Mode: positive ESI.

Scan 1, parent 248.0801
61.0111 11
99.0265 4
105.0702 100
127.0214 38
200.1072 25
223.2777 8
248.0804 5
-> C13H11N3NaO+; most likely C13H11N3O as [M+Na]+. No structure assigned. This ion alone may not settle the call. (p = 0.81). It comes off at 2.3 min.
Assigned peaks: 248.0804 C13H11N3NaO+ (precursor); 105.0702 C8H9+

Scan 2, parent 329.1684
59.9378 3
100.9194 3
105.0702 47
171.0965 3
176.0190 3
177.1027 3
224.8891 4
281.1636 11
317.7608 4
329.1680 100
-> C19H25N2OS+; most likely C19H24N2OS as [M+H]+. No structure assigned. This scan alone may not settle the call. (p = 0.76). It comes off at 3.6 min.
Assigned peaks: 329.1680 C19H25N2OS+ (precursor); 177.1027 C10H13N2O+; 105.0702 C8H9+

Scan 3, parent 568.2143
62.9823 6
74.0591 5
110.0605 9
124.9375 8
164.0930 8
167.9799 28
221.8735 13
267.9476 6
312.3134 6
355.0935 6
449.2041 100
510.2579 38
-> Low-mass fragments fit 164.0930 C7H10N5+, 110.0605 C6H8NO+. It comes off at 5.5 min.

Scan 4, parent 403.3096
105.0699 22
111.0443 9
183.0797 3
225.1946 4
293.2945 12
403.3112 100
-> Low-mass fragments fit 111.0443 C6H7O2+, 105.0699 C8H9+. It comes off at 5.7 min.

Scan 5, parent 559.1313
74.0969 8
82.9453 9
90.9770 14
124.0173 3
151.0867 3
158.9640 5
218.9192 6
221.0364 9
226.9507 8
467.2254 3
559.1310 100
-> Low-mass fragments fit 151.0867 C8H11N2O+, 74.0969 C4H12N+. It comes off at 6.3 min.

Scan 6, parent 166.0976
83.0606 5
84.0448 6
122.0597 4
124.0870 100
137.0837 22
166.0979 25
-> C8H12N3O+; most likely C8H11N3O as [M+H]+. No structure assigned. (p = 0.88). It comes off at 6.6 min.
Assigned peaks: 166.0979 C8H12N3O+ (precursor); 124.0870 C6H10N3+ loss of C2H2O; 122.0597 C7H8NO+ loss of CH4N2; 84.0448 C4H6NO+ loss of C4H6N2; 83.0606 C4H7N2+ loss of C4H5NO

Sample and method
Source: Escherichia coli
Acquired on: Q Exactive HF
Preparation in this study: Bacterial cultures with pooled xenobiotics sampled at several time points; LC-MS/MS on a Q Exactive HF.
Time: time point 8
Method: Q Exactive HF
Dataset: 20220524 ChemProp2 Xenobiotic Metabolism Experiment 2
